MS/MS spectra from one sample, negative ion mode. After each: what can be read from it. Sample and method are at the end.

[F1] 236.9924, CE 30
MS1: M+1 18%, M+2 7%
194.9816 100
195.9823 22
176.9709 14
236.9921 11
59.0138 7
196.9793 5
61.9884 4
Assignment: Reads as inorganic or metal-containing ion. (p = 0.80). Observed at 13.2 min.

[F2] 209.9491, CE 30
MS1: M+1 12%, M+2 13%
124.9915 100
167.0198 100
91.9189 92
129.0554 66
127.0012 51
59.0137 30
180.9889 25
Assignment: Unknown. Observed at 13.4 min.

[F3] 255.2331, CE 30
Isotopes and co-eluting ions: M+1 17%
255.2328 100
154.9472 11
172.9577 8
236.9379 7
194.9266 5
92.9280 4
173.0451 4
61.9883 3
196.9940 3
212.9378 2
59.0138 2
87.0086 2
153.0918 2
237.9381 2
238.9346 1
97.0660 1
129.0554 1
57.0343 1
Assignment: The ion is C16H31O2-. Observed at 13.3 min.

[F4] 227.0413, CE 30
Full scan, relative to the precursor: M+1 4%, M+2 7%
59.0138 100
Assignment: Small ions: 59.0138 C2H3O2-. Candidate ion formulas, none certain: C7H15O4S2- (score 0.55, explains 73%); C6H11O9- (score 0.42, explains 78%). The first would be C7H16O4S2 as [M-H]-. Observed at 13.4 min.

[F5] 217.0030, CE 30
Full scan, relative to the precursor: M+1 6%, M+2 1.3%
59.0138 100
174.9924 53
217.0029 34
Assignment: Mass differences fit C2H2O to 174.9924. Small ions: 59.0138 C2H3O2-. Observed at 13.2 min.

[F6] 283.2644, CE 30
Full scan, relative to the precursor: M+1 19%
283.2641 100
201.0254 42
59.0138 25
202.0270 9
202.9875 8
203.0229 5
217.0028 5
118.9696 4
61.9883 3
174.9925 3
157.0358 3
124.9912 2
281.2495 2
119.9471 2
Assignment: C18H35O2-; most likely C18H36O2 as [M-H]-. No structure assigned. Observed at 13.2 min.

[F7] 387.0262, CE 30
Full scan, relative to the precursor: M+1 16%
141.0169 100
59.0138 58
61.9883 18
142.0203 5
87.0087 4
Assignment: Likely salt cluster ion: C10H15O10Na4-. (p = 0.86). Observed at 13.2 min.

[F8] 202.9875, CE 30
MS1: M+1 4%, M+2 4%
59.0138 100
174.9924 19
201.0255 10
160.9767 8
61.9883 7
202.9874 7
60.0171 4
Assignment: Mass differences fit CO to 174.9924. Small ions: 59.0138 C2H3O2-. Candidate ion formulas, none certain: C3H9O6P2- (score 0.32, explains 44%). Observed at 13.3 min.

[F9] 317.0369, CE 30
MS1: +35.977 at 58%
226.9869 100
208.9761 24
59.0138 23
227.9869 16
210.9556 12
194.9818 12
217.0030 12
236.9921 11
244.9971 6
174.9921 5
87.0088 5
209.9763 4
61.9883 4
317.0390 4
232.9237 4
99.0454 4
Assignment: Reads as inorganic or metal-containing ion. (p = 0.80). Observed at 13.4 min.

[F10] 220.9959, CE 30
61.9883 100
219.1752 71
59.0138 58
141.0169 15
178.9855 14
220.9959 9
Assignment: Mass differences fit C2H2O to 178.9855. Small ions: 59.0138 C2H3O2-. Observed at 13.2 min.

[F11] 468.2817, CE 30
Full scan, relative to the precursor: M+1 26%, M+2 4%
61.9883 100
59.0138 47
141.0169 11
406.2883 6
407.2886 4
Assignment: Small ions: 59.0138 C2H3O2-. Candidate ion formulas, none certain: C21H42NO10- (score 0.83, explains 64%). Observed at 13.3 min.

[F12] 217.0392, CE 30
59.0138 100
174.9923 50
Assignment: Mass differences fit C3H6 to 174.9923. Small ions: 59.0138 C2H3O2-. The spectrum may be mixed. Observed at 13.3 min.

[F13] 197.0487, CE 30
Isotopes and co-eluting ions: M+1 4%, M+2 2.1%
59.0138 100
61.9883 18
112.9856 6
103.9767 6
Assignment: Small ions: 59.0138 C2H3O2-. Candidate ion formulas, none certain: C6H13O5S- (score 0.47, explains 38%). Observed at 13.3 min.

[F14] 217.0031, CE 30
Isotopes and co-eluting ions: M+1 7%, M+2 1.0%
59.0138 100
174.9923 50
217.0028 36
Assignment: Mass differences fit C2H2O to 174.9923. Small ions: 59.0138 C2H3O2-. Observed at 13.4 min.

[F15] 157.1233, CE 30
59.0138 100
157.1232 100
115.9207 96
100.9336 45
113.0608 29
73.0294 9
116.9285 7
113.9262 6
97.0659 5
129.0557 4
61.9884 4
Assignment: C9H17O2-; most likely C9H18O2 as [M-H]-. No structure assigned. The spectrum may be mixed. Observed at 13.4 min.

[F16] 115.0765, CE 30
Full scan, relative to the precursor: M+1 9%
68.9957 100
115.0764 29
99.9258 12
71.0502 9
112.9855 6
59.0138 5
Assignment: C6H11O2-; most likely C6H12O2 as [M-H]-. No structure assigned. Some main peaks are unassigned, so the spectrum may be mixed. Observed at 13.2 min.

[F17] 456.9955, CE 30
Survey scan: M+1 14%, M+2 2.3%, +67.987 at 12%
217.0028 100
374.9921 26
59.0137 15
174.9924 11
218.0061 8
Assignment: Reads as metal adduct ion. (p = 0.57). Observed at 13.3 min.

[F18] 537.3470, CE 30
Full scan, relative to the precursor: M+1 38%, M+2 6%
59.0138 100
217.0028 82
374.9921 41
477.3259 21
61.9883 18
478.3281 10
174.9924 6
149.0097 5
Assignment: Mass differences fit C2H4O2 to 477.3259. Small ions: 59.0138 C2H3O2-. Observed at 13.3 min.

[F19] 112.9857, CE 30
68.9957 100 CF3- loss of CO2
112.9856 6 C2F3O2- (precursor)
Assignment: C2F3O2-; most likely C2HF3O2 as [M-H]-. No structure assigned. This scan alone may not settle the call. (p = 0.92). Observed at 13.2 min.
Candidates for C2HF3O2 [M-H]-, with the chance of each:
- Trifluoroacetic acid, O=C(O)C(F)(F)F, p=0.48
- 2,2-difluoro-2-hydroxyacetyl fluoride, O=C(F)C(O)(F)F, p=0.09
- difluoromethyl carbonofluoridate, O=C(F)OC(F)F, p=0.04
- none of these, p=0.39

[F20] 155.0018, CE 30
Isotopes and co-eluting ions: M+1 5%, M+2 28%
59.0138 100 C2H3O2- loss of CH4O3S
113.0608 40
72.9931 27 C2HO3- loss of CH6O2S
95.0502 18
73.0294 16 C3H5O2- loss of H2O3S
94.9807 11 CH3O3S- loss of C2H4O2
137.0604 10
111.0814 9
61.9883 8
94.9251 8
155.0013 8 C3H7O5S- (precursor)
111.0451 8
113.9263 6
96.9603 5 HO4S- loss of C3H6O
112.0405 4
Assignment: Best ion formula, uncertain: C3H7O5S-. The call may need more than this one scan. (p = 0.84). Observed at 13.2 min.

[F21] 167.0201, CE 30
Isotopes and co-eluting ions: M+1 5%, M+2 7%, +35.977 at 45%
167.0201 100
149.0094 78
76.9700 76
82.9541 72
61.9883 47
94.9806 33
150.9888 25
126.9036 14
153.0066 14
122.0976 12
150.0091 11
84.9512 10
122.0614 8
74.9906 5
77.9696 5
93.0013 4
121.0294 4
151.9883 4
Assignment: Likely magnesium adduct ion: MgC3H10NO3Cl-. (p = 0.72). Observed at 13.2 min.

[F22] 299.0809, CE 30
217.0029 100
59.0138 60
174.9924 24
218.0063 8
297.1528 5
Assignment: Small ions: 59.0138 C2H3O2-. Candidate ion formulas, none certain: C10H19O8S- (score 0.30, explains 58%). The spectrum may be mixed. Observed at 13.2 min.

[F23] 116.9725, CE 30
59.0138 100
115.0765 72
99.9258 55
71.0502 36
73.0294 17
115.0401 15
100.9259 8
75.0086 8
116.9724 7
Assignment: No annotation. Observed at 13.4 min.

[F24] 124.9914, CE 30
96.9601 100 HO4S- hydrogen sulfate
124.9913 62 C2H5O4S- (precursor)
59.0138 13 C2H3O2- loss of H2O2S
Assignment: Likely Ethyl sulfate, CCOS(=O)(=O)O (C2H6O4S, [M-H]-). Likely class: Organic sulfuric acids and derivatives. (p = 0.88). Observed at 13.3 min.
Candidates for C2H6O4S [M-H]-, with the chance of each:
- Ethyl sulfate, CCOS(=O)(=O)O, p=0.88
- none of these, p=0.12

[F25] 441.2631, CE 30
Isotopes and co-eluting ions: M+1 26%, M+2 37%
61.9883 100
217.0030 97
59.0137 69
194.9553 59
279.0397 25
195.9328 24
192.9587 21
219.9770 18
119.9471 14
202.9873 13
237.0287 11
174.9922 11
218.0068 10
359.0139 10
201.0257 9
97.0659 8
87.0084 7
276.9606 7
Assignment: Small ions: 97.0659 C6H9O-, 87.0084 C3H3O3-, 59.0137 C2H3O2-. Observed at 13.2 min.

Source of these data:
Sample origin: Homo sapiens
Acquired on: Thermo Q Exactive Orbitrap
Preparation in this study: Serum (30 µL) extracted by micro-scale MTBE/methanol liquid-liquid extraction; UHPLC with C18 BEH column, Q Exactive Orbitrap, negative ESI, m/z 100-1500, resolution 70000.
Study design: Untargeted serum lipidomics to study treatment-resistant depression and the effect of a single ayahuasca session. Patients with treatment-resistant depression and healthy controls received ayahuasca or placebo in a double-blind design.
Clinical group: healthy control
Material: blood serum
Sample: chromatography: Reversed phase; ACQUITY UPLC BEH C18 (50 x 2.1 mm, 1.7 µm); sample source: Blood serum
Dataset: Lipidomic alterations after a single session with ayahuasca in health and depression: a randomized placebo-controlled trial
